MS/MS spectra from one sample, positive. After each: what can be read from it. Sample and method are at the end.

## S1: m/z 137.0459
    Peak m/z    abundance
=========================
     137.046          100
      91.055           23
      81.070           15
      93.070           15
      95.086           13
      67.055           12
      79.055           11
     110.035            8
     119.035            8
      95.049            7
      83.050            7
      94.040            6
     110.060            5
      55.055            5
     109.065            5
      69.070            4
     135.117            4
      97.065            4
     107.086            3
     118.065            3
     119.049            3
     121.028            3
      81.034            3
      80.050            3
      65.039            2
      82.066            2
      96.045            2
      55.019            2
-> The ion is C5H5N4O+. Retention 0.1 min.

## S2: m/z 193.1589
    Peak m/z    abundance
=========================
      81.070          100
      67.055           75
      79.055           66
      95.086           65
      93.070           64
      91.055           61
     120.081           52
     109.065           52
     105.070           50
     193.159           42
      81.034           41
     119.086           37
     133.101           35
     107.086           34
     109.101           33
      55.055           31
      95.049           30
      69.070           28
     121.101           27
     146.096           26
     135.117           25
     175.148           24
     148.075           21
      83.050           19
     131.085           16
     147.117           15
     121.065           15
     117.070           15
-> Precursor loses H2O to 175.148, C2H6O to 147.117. Fragments with one fitting formula: 147.117 C11H15+, 135.117 C10H15+, 133.101 C10H13+, 121.101 C9H13+, 120.081 C8H10N+, 119.086 C9H11+, 109.101 C8H13+, 109.065 C7H9O+, 107.086 C8H11+, 105.070 C8H9+, 95.086 C7H11+, 95.049 C6H7O+, 93.070 C7H9+, 91.055 C7H7+, 83.050 C5H7O+, 81.070 C6H9+, 81.034 C5H5O+, 79.055 C6H7+, 69.070 C5H9+, 67.055 C5H7+, 55.055 C4H7+. Often a marker: 120.081 (phenylalanine immonium), 91.055 (benzyl or tropylium); isomers are possible. Retention 0.1 min.

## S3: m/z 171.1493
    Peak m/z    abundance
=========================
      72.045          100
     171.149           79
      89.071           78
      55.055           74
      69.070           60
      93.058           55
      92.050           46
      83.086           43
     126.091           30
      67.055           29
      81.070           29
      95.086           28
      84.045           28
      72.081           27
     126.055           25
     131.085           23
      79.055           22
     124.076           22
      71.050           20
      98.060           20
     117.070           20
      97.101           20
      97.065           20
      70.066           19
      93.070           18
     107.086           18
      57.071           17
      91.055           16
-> Best ion formula, uncertain: C9H19N2O+. Estimated probability 0.54. Retention 0.1 min.
Assigned peaks: 55.055: C4H7+ (loss of C5H12N2O); 57.071: C4H9+ (loss of C5H10N2O); 67.055: C5H7+ (loss of C4H12N2O); 69.070: C5H9+ (loss of C4H10N2O); 70.066: C4H8N+ (loss of C5H11NO); 71.050: C4H7O+ (loss of C5H12N2); 72.045: C3H6NO+ (loss of C6H13N); 72.081: C4H10N+ (loss of C5H9NO); 79.055: C6H7+ (loss of C3H12N2O); 81.070: C6H9+ (loss of C3H10N2O); 83.086: C6H11+ (loss of C3H8N2O); 84.045: C4H6NO+ (loss of C5H13N); 89.071: C3H9N2O+ (loss of C6H10); 91.055: C7H7+ (loss of C2H12N2O); 92.050: C6H6N+ (loss of C3H13NO); 93.058: C6H7N+•; 93.070: C7H9+ (loss of C2H10N2O); 95.086: C7H11+ (loss of C2H8N2O); 97.065: C6H9O+ (loss of C3H10N2); 97.101: C7H13+ (loss of C2H6N2O); 98.060: C5H8NO+ (loss of C4H11N); 107.086: C8H11+ (loss of CH8N2O); 126.091: C7H12NO+ (loss of C2H7N); 171.149: precursor

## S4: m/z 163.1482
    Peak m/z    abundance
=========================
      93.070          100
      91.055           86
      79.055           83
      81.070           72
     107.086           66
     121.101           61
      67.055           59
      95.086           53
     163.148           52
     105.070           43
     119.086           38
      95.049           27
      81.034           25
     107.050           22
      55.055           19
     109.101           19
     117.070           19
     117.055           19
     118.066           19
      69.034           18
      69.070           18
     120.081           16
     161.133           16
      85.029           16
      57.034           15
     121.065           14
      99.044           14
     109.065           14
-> Precursor loses C3H6 to 121.101, C4H8 to 107.086, C5H8 to 95.086. Tentative formulas, best first: C12H19+, score 0.81. Assuming C12H19+: fragments: 121.101 C9H13+, 119.086 C9H11+, 109.101 C8H13+, 107.086 C8H11+, 105.070 C8H9+, 95.086 C7H11+, 93.070 C7H9+, 91.055 C7H7+, 81.070 C6H9+, 79.055 C6H7+, 69.070 C5H9+, 67.055 C5H7+, 55.055 C4H7+. Retention 0.1 min.

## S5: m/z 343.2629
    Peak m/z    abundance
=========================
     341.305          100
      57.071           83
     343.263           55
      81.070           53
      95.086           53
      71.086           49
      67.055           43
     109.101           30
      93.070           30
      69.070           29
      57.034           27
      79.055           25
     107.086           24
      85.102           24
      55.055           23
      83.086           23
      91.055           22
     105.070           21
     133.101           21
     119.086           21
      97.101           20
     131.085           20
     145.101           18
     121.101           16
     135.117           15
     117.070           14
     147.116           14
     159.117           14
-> The ion is C23H35O2+. Estimated probability 1.00. Retention 0.1 min.
Assigned peaks: 55.055: C4H7+; 57.034: C3H5O+; 57.071: C4H9+; 67.055: C5H7+; 69.070: C5H9+; 71.086: C5H11+; 79.055: C6H7+; 81.070: C6H9+; 83.086: C6H11+; 85.102: C6H13+; 91.055: C7H7+; 93.070: C7H9+; 95.086: C7H11+; 97.101: C7H13+; 105.070: C8H9+; 107.086: C8H11+; 109.101: C8H13+; 117.070: C9H9+; 119.086: C9H11+; 121.101: C9H13+; 131.085: C10H11+; 133.101: C10H13+; 135.117: C10H15+; 145.101: C11H13+ (loss of C12H22O2); 147.116: C11H15+ (loss of C12H20O2); 159.117: C12H15+ (loss of C11H20O2); 343.263: precursor

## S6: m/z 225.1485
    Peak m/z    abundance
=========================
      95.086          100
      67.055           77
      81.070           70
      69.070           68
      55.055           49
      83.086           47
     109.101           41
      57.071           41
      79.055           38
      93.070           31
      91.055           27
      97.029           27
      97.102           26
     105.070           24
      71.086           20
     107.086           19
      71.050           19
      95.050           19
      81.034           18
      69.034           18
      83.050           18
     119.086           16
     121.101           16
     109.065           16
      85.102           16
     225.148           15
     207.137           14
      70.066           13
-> Fragments with one fitting formula: 121.101 C9H13+, 119.086 C9H11+, 109.101 C8H13+, 109.065 C7H9O+, 107.086 C8H11+, 105.070 C8H9+, 97.102 C7H13+, 97.029 C5H5O2+, 95.086 C7H11+, 95.050 C6H7O+, 93.070 C7H9+, 91.055 C7H7+, 85.102 C6H13+, 83.086 C6H11+, 83.050 C5H7O+, 81.070 C6H9+, 81.034 C5H5O+, 79.055 C6H7+, 71.086 C5H11+, 71.050 C4H7O+, 69.070 C5H9+, 69.034 C4H5O+, 67.055 C5H7+, 57.071 C4H9+, 55.055 C4H7+. Often a marker: 91.055 (benzyl or tropylium); isomers are possible. Retention 0.1 min.

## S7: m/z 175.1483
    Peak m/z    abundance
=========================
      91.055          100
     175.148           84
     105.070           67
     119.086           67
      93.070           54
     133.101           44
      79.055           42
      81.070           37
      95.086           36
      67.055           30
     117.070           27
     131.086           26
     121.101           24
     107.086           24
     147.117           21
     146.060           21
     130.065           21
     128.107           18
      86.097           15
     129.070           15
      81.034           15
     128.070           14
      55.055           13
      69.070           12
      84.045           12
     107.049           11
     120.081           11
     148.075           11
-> Precursor loses C2H4 to 147.117, C3H6 to 133.101, C4H8 to 119.086, C5H8 to 107.086. Fragments with one fitting formula: 147.117 C11H15+, 133.101 C10H13+, 131.086 C10H11+, 121.101 C9H13+, 119.086 C9H11+, 117.070 C9H9+, 107.086 C8H11+, 105.070 C8H9+, 95.086 C7H11+, 93.070 C7H9+, 91.055 C7H7+, 81.070 C6H9+, 79.055 C6H7+, 69.070 C5H9+, 67.055 C5H7+, 55.055 C4H7+. Often a marker: 91.055 (benzyl or tropylium); isomers are possible. Retention 0.1 min.

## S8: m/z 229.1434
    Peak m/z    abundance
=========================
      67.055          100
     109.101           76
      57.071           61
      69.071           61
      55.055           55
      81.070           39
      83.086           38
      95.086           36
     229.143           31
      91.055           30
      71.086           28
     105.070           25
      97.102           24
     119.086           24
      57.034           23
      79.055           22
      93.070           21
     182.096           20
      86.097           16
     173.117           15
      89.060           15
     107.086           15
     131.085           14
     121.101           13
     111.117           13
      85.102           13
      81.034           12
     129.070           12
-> Precursor loses C5H8O4 to 97.102, C6H10O4 to 83.086. Fragments with one fitting formula: 121.101 C9H13+, 111.117 C8H15+, 109.101 C8H13+, 107.086 C8H11+, 97.102 C7H13+, 95.086 C7H11+, 93.070 C7H9+, 89.060 C4H9O2+, 86.097 C5H12N+, 85.102 C6H13+, 83.086 C6H11+, 81.070 C6H9+, 81.034 C5H5O+, 79.055 C6H7+, 71.086 C5H11+, 69.071 C5H9+, 67.055 C5H7+, 57.071 C4H9+, 57.034 C3H5O+, 55.055 C4H7+. Often a marker: 86.097 (leucine or isoleucine immonium); isomers are possible. Retention 0.1 min.

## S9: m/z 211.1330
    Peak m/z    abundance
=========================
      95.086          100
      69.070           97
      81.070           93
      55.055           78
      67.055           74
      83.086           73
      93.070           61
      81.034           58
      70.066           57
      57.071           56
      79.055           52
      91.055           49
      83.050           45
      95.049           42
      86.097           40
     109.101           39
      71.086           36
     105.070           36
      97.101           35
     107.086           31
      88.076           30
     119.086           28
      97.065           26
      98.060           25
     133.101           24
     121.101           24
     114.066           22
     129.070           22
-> Fragments with one fitting formula: 133.101 C10H13+, 121.101 C9H13+, 119.086 C9H11+, 109.101 C8H13+, 107.086 C8H11+, 105.070 C8H9+, 97.101 C7H13+, 97.065 C6H9O+, 95.086 C7H11+, 95.049 C6H7O+, 93.070 C7H9+, 91.055 C7H7+, 88.076 C4H10NO+, 86.097 C5H12N+, 83.086 C6H11+, 83.050 C5H7O+, 81.070 C6H9+, 81.034 C5H5O+, 79.055 C6H7+, 71.086 C5H11+, 69.070 C5H9+, 67.055 C5H7+, 57.071 C4H9+, 55.055 C4H7+. Often a marker: 91.055 (benzyl or tropylium), 86.097 (leucine or isoleucine immonium); isomers are possible. Retention 0.1 min.

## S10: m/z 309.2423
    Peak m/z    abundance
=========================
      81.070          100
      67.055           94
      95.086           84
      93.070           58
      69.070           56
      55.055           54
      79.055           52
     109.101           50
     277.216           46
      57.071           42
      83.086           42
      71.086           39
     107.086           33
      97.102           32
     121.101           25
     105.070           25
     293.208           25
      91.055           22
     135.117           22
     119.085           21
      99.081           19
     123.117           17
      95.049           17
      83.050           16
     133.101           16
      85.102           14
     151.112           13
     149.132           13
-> Tentatively the lipid MG 16:2 (C19H34O4, [M+H-H2O]+). Estimated probability 0.56. Retention 0.1 min.
Assigned peaks: 55.055: C4H7+; 57.071: C4H9+; 67.055: C5H7+; 69.070: C5H9+; 71.086: C5H11+; 79.055: C6H7+; 81.070: C6H9+; 83.050: C5H7O+; 83.086: C6H11+; 85.102: C6H13+; 91.055: C7H7+; 93.070: C7H9+; 95.049: C6H7O+; 95.086: C7H11+; 97.102: C7H13+; 99.081: C6H11O+; 105.070: C8H9+; 107.086: C8H11+; 109.101: C8H13+; 119.085: C9H11+ (loss of C10H22O3); 121.101: C9H13+ (loss of C10H20O3); 123.117: C9H15+ (loss of C10H18O3); 133.101: C10H13+ (loss of C9H20O3); 135.117: C10H15+ (loss of C9H18O3); 149.132: C11H17+ (loss of C8H16O3); 151.112: C10H15O+ (loss of C9H18O2); 277.216: C18H29O2+ (loss of CH4O)

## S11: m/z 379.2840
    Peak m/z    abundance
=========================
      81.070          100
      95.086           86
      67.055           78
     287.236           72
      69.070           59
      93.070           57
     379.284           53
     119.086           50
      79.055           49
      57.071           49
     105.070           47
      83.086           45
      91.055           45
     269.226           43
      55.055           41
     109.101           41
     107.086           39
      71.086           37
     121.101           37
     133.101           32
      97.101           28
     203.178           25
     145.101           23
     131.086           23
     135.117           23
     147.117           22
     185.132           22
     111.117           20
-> Likely formula C23H38O4 ([M+H]+, ion C23H39O4+). Likely class: Glycerolipids. Estimated probability 0.87. Retention 0.1 min.
Assigned peaks: 55.055: C4H7+; 57.071: C4H9+; 67.055: C5H7+; 69.070: C5H9+; 71.086: C5H11+; 79.055: C6H7+; 81.070: C6H9+; 83.086: C6H11+; 91.055: C7H7+; 93.070: C7H9+; 95.086: C7H11+; 97.101: C7H13+; 105.070: C8H9+; 107.086: C8H11+; 109.101: C8H13+; 111.117: C8H15+; 119.086: C9H11+; 121.101: C9H13+; 131.086: C10H11+; 133.101: C10H13+; 135.117: C10H15+; 145.101: C11H13+; 147.117: C11H15+; 185.132: C14H17+ (loss of C9H22O4); 269.226: C20H29+ (loss of C3H10O4); 287.236: C20H31O+ (loss of C3H8O3); 379.284: precursor

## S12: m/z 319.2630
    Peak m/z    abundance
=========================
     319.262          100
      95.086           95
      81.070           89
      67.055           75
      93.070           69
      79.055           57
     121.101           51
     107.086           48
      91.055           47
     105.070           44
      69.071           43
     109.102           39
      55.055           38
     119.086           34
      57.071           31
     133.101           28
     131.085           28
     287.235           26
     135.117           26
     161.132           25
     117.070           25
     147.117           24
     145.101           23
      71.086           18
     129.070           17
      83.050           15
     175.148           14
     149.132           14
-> Tentatively the lipid FA 20:3;O methyl ester (C21H36O3, [M+H-H2O]+). Estimated probability 0.73. Retention 0.1 min.
Assigned peaks: 55.055: C4H7+; 57.071: C4H9+; 67.055: C5H7+; 69.071: C5H9+; 71.086: C5H11+; 79.055: C6H7+; 81.070: C6H9+; 83.050: C5H7O+; 91.055: C7H7+; 93.070: C7H9+; 95.086: C7H11+; 105.070: C8H9+; 107.086: C8H11+; 109.102: C8H13+; 117.070: C9H9+; 119.086: C9H11+; 121.101: C9H13+ (loss of C12H22O2); 129.070: C10H9+ (loss of C11H26O2); 131.085: C10H11+ (loss of C11H24O2); 133.101: C10H13+ (loss of C11H22O2); 135.117: C10H15+ (loss of C11H20O2); 145.101: C11H13+ (loss of C10H22O2); 147.117: C11H15+ (loss of C10H20O2); 149.132: C11H17+ (loss of C10H18O2); 161.132: C12H17+ (loss of C9H18O2); 175.148: C13H19+ (loss of C8H16O2); 319.262: precursor

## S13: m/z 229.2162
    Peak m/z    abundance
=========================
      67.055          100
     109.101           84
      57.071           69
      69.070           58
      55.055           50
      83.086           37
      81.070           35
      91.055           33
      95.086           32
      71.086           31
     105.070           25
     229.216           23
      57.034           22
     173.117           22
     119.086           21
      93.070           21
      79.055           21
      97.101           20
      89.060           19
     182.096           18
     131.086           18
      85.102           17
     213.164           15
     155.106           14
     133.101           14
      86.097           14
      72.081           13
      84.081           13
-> Fragments with one fitting formula: 97.101 C7H13+, 89.060 C4H9O2+, 85.102 C6H13+, 83.086 C6H11+, 71.086 C5H11+, 69.070 C5H9+, 57.071 C4H9+, 57.034 C3H5O+, 55.055 C4H7+. Often a marker: 89.060 (polyethylene glycol unit); isomers are possible. Retention 0.1 min.

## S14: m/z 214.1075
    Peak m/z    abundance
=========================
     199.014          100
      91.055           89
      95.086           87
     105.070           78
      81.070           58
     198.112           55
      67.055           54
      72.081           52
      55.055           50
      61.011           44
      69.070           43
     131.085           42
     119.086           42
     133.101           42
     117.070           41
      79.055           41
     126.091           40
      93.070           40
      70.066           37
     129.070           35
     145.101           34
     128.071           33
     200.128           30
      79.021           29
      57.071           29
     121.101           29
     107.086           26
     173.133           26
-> Best ion formula, uncertain: C10H16NO4+. Estimated probability 0.82. Retention 0.1 min.
Assigned peaks: 55.055: C4H7+ (loss of C6H9NO4); 57.071: C4H9+ (loss of C6H7NO4); 67.055: C5H7+ (loss of C5H9NO4); 69.070: C5H9+ (loss of C5H7NO4); 79.055: C6H7+ (loss of C4H9NO4); 81.070: C6H9+ (loss of C4H7NO4); 91.055: C7H7+ (loss of C3H9NO4); 93.070: C7H9+ (loss of C3H7NO4); 95.086: C7H11+ (loss of C3H5NO4); 105.070: C8H9+ (loss of C2H7NO4); 107.086: C8H11+ (loss of C2H5NO4); 117.070: C9H9+ (loss of CH7NO4); 119.086: C9H11+ (loss of CH5NO4); 121.101: C9H13+ (loss of CH3NO4)

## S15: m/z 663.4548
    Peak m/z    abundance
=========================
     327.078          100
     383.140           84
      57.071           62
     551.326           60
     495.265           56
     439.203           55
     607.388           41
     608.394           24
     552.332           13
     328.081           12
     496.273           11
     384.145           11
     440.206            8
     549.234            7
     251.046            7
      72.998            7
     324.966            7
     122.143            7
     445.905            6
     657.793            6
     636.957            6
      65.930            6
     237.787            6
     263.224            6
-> Likely Tris(2,4-di-tert-butylphenyl)phosphate, CC(C)(C)c1ccc(OP(=O)(Oc2ccc(C(C)(C)C)cc2C(C)(C)C)Oc2ccc(C(C)(C)C)cc2C(C)(C)C)c(C(C)(C)C)c1 (C42H63O4P, [M+H]+). Likely class: Organic phosphoric acids and derivatives. Estimated probability 0.73. Retention 0.1 min.
Assigned peaks: 57.071: C4H9+ (piece *C(C)(C)C); 251.046: C12H12O4P+; 327.078: C18H16O4P+; 383.140: C22H24O4P+; 439.203: C26H32O4P+; 495.265: C30H40O4P+ (loss of C12H24); 496.273: C30H41O4P+•
Chance of each structure for C42H63O4P [M+H]+: Tris(2,4-di-tert-butylphenyl)phosphate, CC(C)(C)c1ccc(OP(=O)(Oc2ccc(C(C)(C)C)cc2C(C)(C)C)Oc2ccc(C(C)(C)C)cc2C(C)(C)C)c(C(C)(C)C)c1 (73%); not listed (27%)

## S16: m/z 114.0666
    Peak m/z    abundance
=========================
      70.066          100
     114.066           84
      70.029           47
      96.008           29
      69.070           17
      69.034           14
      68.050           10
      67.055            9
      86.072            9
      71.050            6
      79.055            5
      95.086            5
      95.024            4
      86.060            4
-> Likely formula C4H7N3O ([M+H]+, ion C4H8N3O+). Retention 0.1 min.

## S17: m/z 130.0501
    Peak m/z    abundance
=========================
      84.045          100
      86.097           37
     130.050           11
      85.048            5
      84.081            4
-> Likely Pyroglutamic acid, O=C1CCC(C(=O)O)N1 or a close isomer (C5H7NO3, [M+H]+). Likely class: Carboxylic acids and derivatives. Estimated probability 0.77. Retention 0.2 min.
Assigned peaks: 84.045: C4H6NO+ (loss of CH2O2); 130.050: precursor
Chance of each structure for C5H7NO3 [M+H]+: Pyroglutamic acid, O=C1CCC(C(=O)O)N1 (39%); 4-hydroxy-2,3-dihydro-1H-pyrrole-2-carboxylic acid, O=C(O)C1CC(O)=CN1 (3%); not listed (58%)

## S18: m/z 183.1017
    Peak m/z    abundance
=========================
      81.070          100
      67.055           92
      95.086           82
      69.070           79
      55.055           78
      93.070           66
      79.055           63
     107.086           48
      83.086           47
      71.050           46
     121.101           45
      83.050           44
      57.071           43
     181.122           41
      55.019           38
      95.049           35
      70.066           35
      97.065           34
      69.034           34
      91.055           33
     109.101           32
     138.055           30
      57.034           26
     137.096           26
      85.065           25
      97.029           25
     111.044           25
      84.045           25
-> Precursor loses CH2O2 to 137.096, C2H2O3 to 109.101. Fragments with one fitting formula: 121.101 C9H13+, 109.101 C8H13+, 107.086 C8H11+, 97.065 C6H9O+, 97.029 C5H5O2+, 95.086 C7H11+, 95.049 C6H7O+, 93.070 C7H9+, 91.055 C7H7+, 85.065 C5H9O+, 83.086 C6H11+, 83.050 C5H7O+, 81.070 C6H9+, 79.055 C6H7+, 71.050 C4H7O+, 69.070 C5H9+, 69.034 C4H5O+, 67.055 C5H7+, 57.071 C4H9+, 57.034 C3H5O+, 55.055 C4H7+, 55.019 C3H3O+. Often a marker: 91.055 (benzyl or tropylium); isomers are possible. Retention 0.2 min.

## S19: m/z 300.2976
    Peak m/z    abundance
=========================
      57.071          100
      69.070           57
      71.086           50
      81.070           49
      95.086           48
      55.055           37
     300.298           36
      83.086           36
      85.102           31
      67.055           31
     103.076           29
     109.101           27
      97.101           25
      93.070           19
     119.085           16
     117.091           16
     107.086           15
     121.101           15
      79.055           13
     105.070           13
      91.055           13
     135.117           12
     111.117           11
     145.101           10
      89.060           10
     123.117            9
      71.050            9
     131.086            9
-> Likely formula C19H38O2 ([M+H]+, ion C19H39O2+). What was isolated is the M+1 isotope of that ion. Estimated probability 0.71. Retention 0.2 min.

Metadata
Organism: Mus musculus
Mass spectrometer: Q Exactive Plus
Preparation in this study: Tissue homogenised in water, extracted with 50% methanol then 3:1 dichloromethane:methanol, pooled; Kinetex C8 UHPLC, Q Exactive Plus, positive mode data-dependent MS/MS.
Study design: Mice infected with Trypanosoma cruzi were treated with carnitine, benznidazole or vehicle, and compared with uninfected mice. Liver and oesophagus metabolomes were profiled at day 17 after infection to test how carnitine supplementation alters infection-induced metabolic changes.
Run details: material: liver; time: 17 days after infection; method: C8 column, positive mode, Q Exactive Plus; health: acute Chagas disease; strain: C3H/HeJ; treatment: infected, carnitine
Data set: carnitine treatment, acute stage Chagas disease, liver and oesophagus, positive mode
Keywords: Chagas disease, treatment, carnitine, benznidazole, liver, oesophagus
